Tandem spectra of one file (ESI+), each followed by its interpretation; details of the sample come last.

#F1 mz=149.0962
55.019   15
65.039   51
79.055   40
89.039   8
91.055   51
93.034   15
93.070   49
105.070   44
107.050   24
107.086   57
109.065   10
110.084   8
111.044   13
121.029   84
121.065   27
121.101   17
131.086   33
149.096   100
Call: Losses from the precursor: H2O to 131.086, C2H4 to 121.065, C2H2O to 107.086, C3H6 to 107.050. Composition C10H13O+; not identified further. CE 27.5.

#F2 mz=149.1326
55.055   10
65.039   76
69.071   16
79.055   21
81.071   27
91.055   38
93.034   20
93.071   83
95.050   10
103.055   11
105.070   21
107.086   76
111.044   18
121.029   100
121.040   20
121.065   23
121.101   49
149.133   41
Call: Losses from the precursor: C2H4 to 121.101, C3H6 to 107.086, C4H8 to 93.071, C5H8 to 81.071. Composition C11H17+; not identified further. CE 27.5.

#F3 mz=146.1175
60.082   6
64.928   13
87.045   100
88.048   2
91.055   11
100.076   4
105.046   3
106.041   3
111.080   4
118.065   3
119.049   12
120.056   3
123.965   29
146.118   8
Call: Losses from the precursor: C3H9N to 87.045. [M]+ of C7H16NO2, probably Acetylcholine, CC(=O)OCC[N+](C)(C)C. Likely class: Organonitrogen compounds. CE 27.5.
Candidates for C7H16NO2 [M]+, with the chance of each: Acetylcholine, CC(=O)OCC[N+](C)(C)C: 0.72 | none of these: 0.28

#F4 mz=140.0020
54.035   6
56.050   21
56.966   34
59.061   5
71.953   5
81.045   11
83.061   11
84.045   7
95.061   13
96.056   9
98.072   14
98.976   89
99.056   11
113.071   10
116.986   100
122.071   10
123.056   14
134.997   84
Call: Reads as inorganic or metal-containing ion. CE 27.5.

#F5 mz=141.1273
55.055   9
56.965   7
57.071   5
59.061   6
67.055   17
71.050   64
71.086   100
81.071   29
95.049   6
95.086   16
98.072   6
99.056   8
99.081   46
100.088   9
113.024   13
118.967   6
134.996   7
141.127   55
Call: Losses from the precursor: C3H6 to 99.081, C2H6O to 95.086. Peaks explained: 99.081 C6H11O+, 95.086 C7H11+, 81.071 C6H9+, 71.086 C5H11+, 71.050 C4H7O+, 67.055 C5H7+. Ion C9H17O+, likely [M+H]+ of C9H16O; structure open. CE 27.5.
Candidates for C9H16O [M+H]+, with the chance of each: 1-Nonen-4-one, C=CCC(=O)CCCCC: 0.12 | none of these: 0.88

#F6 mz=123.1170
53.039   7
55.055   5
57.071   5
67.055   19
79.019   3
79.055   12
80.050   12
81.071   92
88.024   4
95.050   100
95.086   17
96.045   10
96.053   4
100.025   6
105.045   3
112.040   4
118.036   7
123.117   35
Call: Losses from the precursor: C2H4 to 95.086, C3H6 to 81.071, C4H8 to 67.055. Composition C9H15+; not identified further. CE 27.5.

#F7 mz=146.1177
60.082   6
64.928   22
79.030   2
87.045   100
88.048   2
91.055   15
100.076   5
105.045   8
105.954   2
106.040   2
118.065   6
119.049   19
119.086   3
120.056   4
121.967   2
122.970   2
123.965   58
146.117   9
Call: Losses from the precursor: C3H9N to 87.045. [M]+ of C7H16NO2, probably Acetylcholine, CC(=O)OCC[N+](C)(C)C. Some main peaks are unassigned, so the spectrum may be mixed. CE 27.5.

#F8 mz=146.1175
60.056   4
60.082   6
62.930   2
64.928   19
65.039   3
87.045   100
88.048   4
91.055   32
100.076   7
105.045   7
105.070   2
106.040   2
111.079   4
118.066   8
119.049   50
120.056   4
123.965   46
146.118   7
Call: Losses from the precursor: C3H9N to 87.045. Fragment formulas: 100.076 C5H10NO+, 87.045 C4H7O2+, 60.082 C3H10N+. [M]+ of C7H16NO2, probably Acetylcholine, CC(=O)OCC[N+](C)(C)C. Some main peaks are unassigned, so the spectrum may be mixed. CE 27.5.

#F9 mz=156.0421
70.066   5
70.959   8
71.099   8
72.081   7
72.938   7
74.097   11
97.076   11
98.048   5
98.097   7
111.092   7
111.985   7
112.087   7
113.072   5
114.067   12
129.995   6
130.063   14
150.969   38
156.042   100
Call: Fragments with one fitting formula: 72.081 C4H10N+. No confident formula. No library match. CE 27.5.

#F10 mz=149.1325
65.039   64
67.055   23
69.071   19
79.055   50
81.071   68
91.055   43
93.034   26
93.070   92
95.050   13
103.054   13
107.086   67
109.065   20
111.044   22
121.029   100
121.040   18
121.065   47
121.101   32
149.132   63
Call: Losses from the precursor: C2H4 to 121.101, C3H6 to 107.086, C4H8 to 93.070, C5H8 to 81.071. Assigned ions: 93.070 C7H9+, 81.071 C6H9+. Composition C11H17+; not identified further. CE 27.5.

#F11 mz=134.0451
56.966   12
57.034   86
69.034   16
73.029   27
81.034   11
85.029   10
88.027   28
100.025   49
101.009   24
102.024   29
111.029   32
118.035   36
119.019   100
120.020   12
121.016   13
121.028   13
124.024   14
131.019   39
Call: Fragments with one fitting formula: 85.029 C4H5O2+, 81.034 C5H5O+, 73.029 C3H5O2+, 69.034 C4H5O+. No confident formula. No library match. CE 27.5.

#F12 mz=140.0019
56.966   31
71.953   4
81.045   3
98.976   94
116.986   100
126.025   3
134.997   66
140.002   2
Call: Reads as inorganic or metal-containing ion. CE 27.5.

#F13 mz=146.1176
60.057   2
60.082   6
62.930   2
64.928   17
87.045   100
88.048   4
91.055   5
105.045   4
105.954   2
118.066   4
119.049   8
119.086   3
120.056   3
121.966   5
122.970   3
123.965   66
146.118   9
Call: Losses from the precursor: C3H9N to 87.045. [M]+ of C7H16NO2, probably Acetylcholine, CC(=O)OCC[N+](C)(C)C. Likely class: Organonitrogen compounds. CE 27.5.
Candidates for C7H16NO2 [M]+, with the chance of each: Acetylcholine, CC(=O)OCC[N+](C)(C)C: 0.72 | none of these: 0.28

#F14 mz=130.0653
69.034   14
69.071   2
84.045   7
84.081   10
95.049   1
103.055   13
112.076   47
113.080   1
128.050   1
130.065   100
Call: Losses from the precursor: HCN to 103.055. Ion formula probably C9H8N+. This spectrum alone may not be enough to confirm it. CE 27.5.

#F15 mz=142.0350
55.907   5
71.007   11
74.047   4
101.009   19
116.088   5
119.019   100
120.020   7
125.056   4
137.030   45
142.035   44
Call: Probably not a sample metabolite as such: magnesium adduct ion, MgC4H8NO3+. CE 27.5.

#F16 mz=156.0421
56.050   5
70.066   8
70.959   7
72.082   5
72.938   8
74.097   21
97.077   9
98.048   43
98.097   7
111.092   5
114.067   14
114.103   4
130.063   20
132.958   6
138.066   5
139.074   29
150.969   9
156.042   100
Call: Fragments with one fitting formula: 72.082 C4H10N+. No confident formula. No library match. CE 27.5.

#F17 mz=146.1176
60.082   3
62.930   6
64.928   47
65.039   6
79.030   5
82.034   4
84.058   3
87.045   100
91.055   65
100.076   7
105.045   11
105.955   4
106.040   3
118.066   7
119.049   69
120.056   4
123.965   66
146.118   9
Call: Losses from the precursor: C3H9N to 87.045. [M]+ of C7H16NO2, probably Acetylcholine, CC(=O)OCC[N+](C)(C)C. Some main peaks are unassigned, so the spectrum may be mixed. CE 27.5.

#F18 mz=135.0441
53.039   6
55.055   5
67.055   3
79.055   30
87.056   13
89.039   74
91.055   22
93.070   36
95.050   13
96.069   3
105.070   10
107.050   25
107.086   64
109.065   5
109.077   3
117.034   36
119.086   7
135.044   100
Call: Losses from the precursor: H2O to 117.034, CO to 107.050, CO2 to 91.055, CH2O2 to 89.039. Ion C8H7O2+, likely [M+H]+ of C8H6O2; structure open. CE 27.5.
Candidates for C8H6O2 [M+H]+, with the chance of each: Phthalide, O=C1OCc2ccccc21: 0.05 | cycloocta-2,5,7-triene-1,4-dione, O=c1ccccc(=O)cc1: 0.05 | 4H-1-benzofuran-2-one, O=C1C=C2CC=CC=C2O1: 0.04 | Phthalaldehyde, O=Cc1ccccc1C=O: 0.03 | none of these: 0.83

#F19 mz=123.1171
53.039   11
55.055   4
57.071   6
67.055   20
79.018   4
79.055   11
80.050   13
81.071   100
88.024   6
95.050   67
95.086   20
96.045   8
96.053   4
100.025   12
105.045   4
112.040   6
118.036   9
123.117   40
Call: Losses from the precursor: C2H4 to 95.086, C3H6 to 81.071, C4H8 to 67.055. Ion formula probably C9H15+. This spectrum alone may not be enough to confirm it. CE 27.5.

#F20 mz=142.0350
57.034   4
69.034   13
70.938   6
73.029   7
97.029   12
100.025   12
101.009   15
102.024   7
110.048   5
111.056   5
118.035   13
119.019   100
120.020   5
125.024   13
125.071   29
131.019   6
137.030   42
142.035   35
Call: Probably not a sample metabolite as such: magnesium adduct ion, MgC4H8NO3+. CE 27.5.

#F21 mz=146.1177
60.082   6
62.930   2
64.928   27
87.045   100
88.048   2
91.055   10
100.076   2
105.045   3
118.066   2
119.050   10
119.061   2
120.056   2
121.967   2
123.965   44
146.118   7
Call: Losses from the precursor: C3H9N to 87.045. [M]+ of C7H16NO2, probably Acetylcholine, CC(=O)OCC[N+](C)(C)C. Likely class: Organonitrogen compounds. CE 27.5.
Candidates for C7H16NO2 [M]+, with the chance of each: Acetylcholine, CC(=O)OCC[N+](C)(C)C: 0.72 | none of these: 0.28

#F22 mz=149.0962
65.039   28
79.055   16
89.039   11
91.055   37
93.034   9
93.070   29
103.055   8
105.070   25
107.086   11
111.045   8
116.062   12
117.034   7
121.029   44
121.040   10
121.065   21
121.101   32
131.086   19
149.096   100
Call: Losses from the precursor: H2O to 131.086, CO to 121.101, C2H4 to 121.065, C2H2O to 107.086. Peaks explained: 121.101 C9H13+, 93.070 C7H9+, 91.055 C7H7+. Composition C10H13O+; not identified further. CE 27.5.

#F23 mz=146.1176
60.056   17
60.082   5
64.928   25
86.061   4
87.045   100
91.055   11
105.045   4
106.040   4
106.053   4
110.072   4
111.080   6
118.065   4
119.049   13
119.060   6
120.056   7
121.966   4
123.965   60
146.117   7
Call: Losses from the precursor: C3H9N to 87.045. Main product ions: 87.045 C4H7O2+, 60.082 C3H10N+. [M]+ of C7H16NO2, probably Acetylcholine, CC(=O)OCC[N+](C)(C)C. CE 27.5.
Candidates for C7H16NO2 [M]+, with the chance of each: Acetylcholine, CC(=O)OCC[N+](C)(C)C: 0.71 | none of these: 0.29

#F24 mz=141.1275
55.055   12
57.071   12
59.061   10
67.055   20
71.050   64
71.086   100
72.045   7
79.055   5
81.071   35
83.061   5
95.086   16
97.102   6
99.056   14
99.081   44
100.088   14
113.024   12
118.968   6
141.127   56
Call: Losses from the precursor: C3H6 to 99.081, C2H6O to 95.086. Ion C9H17O+, likely [M+H]+ of C9H16O; structure open. CE 27.5.
Candidates for C9H16O [M+H]+, with the chance of each: 1-Nonen-4-one, C=CCC(=O)CCCCC: 0.12 | none of these: 0.88

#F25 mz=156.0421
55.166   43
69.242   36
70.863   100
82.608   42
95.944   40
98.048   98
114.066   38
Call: Ion formula probably C3H11NO4P+. Some main peaks are unassigned, so the spectrum may be mixed. CE 27.5.

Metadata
Organism listed for the study: Solidago canadensis
Instrument: Q Exactive
Study: Reference metabolome of Solidago canadensis, several tissues, redundant spectra removed
